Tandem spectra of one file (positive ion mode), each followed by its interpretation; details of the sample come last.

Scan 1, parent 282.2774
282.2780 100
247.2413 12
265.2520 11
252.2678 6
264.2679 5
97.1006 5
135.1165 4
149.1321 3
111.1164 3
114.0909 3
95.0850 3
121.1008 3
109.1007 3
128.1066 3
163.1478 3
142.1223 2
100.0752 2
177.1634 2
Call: Tentatively the lipid FA 18:1 amide (C18H35NO, [M+H]+). (p = 0.54). tR 19.6 min.
Annotated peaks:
  282.2780 C18H36NO+ (precursor)
  265.2520 C18H33O+ (NH3 lost)
  264.2679 C18H34N+ (H2O lost)
  252.2678 C17H34N+ (CH2O lost)
  247.2413 C18H31+ (H2O + NH3 lost)
  149.1321 C11H17+ (C7H19NO lost)
  142.1223 C8H16NO+ (C10H20 lost)
  135.1165 C10H15+ (C8H21NO lost)
  128.1066 C7H14NO+ (C11H22 lost)
  121.1008 C9H13+ (C9H23NO lost)
  114.0909 C6H12NO+ (C12H24 lost)
  111.1164 C8H15+ (C10H21NO lost)
  109.1007 C8H13+ (C10H23NO lost)
  100.0752 C5H10NO+ (C13H26 lost)
  97.1006 C7H13+ (C11H23NO lost)
  95.0850 C7H11+ (C11H25NO lost)

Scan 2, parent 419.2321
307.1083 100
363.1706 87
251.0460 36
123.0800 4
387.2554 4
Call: Tentatively CC(C)(C)c1ccc(OP(=O)(O)Oc2ccccc2C(C)(C)C)c(C(C)(C)C)c1 or a related isomer (C24H35O4P, [M+H]+). Class: Organic phosphoric acids and derivatives. (p = 0.50). tR 19.6 min.
Annotated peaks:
  363.1706 C20H28O4P+ (C4H8 lost)
  307.1083 C16H20O4P+ (C8H16 lost)
  251.0460 C12H12O4P+ (C12H24 lost)
  123.0800 C8H11O+
Structure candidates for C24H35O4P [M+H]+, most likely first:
  0.13 CC(C)(C)c1ccc(OP(=O)(O)Oc2ccccc2C(C)(C)C)c(C(C)(C)C)c1
  0.05 CC(C)(C)c1ccc(OP(=O)(O)Oc2ccc(C(C)(C)C)cc2C(C)(C)C)cc1 (in silico)
  0.82 not listed

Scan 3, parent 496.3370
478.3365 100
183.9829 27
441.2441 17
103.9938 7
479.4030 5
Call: Composition C24H51NO7P+; not identified further. A better scan would help confirm this. Some main peaks are unassigned, so the spectrum may be mixed. tR 19.7 min.

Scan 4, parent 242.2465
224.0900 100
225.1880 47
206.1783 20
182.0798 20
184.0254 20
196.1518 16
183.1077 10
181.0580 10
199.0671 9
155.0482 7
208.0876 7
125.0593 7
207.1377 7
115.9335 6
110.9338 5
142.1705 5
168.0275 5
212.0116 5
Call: Tentative composition C15H32NO+. A better scan would help confirm this. Some main peaks are unassigned, so the spectrum may be mixed. tR 19.8 min.

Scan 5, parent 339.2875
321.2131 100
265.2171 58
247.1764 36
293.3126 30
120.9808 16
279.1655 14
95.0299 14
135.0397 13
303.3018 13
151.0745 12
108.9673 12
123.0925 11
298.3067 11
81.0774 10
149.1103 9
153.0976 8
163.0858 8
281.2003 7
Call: Composition C21H39O3+; not identified further. A better scan would help confirm this. Some main peaks are unassigned, so the spectrum may be mixed. tR 19.9 min.

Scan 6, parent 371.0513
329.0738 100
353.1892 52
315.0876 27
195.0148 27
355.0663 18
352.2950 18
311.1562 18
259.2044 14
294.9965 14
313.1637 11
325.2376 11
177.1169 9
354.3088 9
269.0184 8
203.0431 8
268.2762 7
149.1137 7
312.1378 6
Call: Reads as metal adduct ion. A better scan would help confirm this. (p = 0.76). tR 20.0 min.

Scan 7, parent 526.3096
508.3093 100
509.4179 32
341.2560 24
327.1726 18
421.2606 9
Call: Tentative composition C24H49NO9P+. A better scan would help confirm this. Some main peaks are unassigned, so the spectrum may be mixed. tR 20.0 min.

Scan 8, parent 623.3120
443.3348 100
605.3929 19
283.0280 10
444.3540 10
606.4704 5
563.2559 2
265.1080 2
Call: Tentatively the lipid LPI 18:0 (C27H53O12P, [M+Na]+). A better scan would help confirm this. (p = 0.69). tR 20.0 min.

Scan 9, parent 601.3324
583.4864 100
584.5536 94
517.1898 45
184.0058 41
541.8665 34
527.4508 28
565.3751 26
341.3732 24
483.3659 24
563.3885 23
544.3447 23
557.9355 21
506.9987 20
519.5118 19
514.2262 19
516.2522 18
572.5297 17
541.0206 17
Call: Tentative composition C27H54O12P+. A better scan would help confirm this. Some main peaks are unassigned, so the spectrum may be mixed. tR 20.1 min.

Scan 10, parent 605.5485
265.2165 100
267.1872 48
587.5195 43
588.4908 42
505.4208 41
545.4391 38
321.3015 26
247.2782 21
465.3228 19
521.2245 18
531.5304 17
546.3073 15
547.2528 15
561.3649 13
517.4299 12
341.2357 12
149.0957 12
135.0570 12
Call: Composition C39H73O4+; not identified further. A better scan would help confirm this. tR 20.2 min.

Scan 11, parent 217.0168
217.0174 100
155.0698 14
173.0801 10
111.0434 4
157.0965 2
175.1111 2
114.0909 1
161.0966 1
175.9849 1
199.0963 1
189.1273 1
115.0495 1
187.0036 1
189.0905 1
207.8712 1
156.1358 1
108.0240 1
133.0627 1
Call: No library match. Formula: undetermined. tR 20.3 min.

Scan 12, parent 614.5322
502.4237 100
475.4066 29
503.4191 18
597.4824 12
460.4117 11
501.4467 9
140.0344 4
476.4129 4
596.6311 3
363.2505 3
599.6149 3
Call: Reads as inorganic or metal-containing ion. A better scan would help confirm this. (p = 0.78). tR 20.5 min.

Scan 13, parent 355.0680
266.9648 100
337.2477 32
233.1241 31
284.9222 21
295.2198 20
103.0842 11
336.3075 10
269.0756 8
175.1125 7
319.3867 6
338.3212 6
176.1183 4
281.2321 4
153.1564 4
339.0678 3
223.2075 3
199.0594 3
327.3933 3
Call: Reads as siloxane background ion. A better scan would help confirm this. (p = 0.93). tR 20.5 min.

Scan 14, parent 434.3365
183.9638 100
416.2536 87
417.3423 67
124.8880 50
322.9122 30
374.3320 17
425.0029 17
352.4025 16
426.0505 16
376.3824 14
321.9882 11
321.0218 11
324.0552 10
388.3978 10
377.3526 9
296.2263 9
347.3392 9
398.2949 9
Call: Composition C23H49NO4P+; not identified further. A better scan would help confirm this. tR 20.7 min.

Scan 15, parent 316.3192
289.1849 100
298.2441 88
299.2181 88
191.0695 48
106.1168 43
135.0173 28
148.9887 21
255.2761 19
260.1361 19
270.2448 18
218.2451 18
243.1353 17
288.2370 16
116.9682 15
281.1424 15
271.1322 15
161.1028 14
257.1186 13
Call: Tentative composition C19H42NO2+. tR 20.7 min.

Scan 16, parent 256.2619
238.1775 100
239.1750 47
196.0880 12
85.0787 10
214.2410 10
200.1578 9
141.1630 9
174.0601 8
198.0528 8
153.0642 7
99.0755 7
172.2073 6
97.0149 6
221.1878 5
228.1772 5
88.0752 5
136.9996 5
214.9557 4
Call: Tentative composition C16H34NO+. Some main peaks are unassigned, so the spectrum may be mixed. tR 20.8 min.

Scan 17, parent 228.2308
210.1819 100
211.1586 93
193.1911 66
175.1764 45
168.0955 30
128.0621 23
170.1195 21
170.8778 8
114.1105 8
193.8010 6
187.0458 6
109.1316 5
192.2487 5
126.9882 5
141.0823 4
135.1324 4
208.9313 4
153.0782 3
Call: Tentative composition C14H30NO+. Some main peaks are unassigned, so the spectrum may be mixed. tR 20.9 min.

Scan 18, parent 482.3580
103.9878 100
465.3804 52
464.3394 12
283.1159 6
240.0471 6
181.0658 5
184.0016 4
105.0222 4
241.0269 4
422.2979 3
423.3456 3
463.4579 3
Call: Composition C24H53NO6P+; not identified further. A better scan would help confirm this. tR 20.9 min.

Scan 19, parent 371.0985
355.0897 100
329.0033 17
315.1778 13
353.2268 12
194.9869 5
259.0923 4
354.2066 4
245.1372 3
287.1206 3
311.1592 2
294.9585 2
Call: Reads as siloxane background ion. A better scan would help confirm this. (p = 0.93). tR 21.0 min.

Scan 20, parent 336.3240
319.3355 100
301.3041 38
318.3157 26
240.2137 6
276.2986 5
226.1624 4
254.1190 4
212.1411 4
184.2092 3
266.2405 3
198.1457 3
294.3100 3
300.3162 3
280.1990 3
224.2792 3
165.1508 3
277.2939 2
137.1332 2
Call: Composition C22H42NO+; not identified further. A better scan would help confirm this. Some main peaks are unassigned, so the spectrum may be mixed. tR 21.0 min.

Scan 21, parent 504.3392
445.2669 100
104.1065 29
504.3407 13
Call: C24H52NNaO6P+; most likely C24H52NO6P as [M+Na]+. No structure assigned. Class: Glycerophospholipids. (p = 0.99). tR 21.0 min.
Annotated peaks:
  504.3407 C24H52NNaO6P+ (precursor)
  445.2669 C21H43NaO6P+ (C3H9N lost)
  104.1065 C5H14NO+

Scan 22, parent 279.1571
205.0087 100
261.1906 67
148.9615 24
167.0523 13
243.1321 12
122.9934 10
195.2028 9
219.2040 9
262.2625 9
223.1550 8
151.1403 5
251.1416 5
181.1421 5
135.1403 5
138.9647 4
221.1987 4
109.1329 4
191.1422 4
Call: Composition C16H23O4+; not identified further. A better scan would help confirm this. Some main peaks are unassigned, so the spectrum may be mixed. tR 21.1 min.

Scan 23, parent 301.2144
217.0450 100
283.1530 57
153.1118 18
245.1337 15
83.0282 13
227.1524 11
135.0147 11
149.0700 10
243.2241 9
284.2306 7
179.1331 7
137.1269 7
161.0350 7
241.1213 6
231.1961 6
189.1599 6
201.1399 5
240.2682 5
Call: Composition C20H29O2+; not identified further. A better scan would help confirm this. Some main peaks are unassigned, so the spectrum may be mixed. tR 21.2 min.

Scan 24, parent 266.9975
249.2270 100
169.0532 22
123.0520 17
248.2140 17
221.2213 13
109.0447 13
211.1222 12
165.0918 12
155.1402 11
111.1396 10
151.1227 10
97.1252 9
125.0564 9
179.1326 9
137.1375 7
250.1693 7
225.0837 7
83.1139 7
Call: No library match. Formula: undetermined. tR 21.3 min.

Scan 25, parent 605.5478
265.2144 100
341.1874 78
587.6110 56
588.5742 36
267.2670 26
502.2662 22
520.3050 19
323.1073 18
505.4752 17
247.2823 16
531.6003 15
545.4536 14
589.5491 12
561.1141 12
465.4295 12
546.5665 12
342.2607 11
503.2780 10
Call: Tentative composition C39H73O4+. tR 21.3 min.

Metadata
Sample origin: Homo sapiens
Acquired on: LTQ Orbitrap Velos
Preparation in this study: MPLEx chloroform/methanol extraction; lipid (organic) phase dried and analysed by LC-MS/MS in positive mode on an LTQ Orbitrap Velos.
This injection: method: lipidomics, positive mode; material: Calu-3 2B4 cells; treatment: MERS-CoV delta16 mutant infection; time: 0 hours
Data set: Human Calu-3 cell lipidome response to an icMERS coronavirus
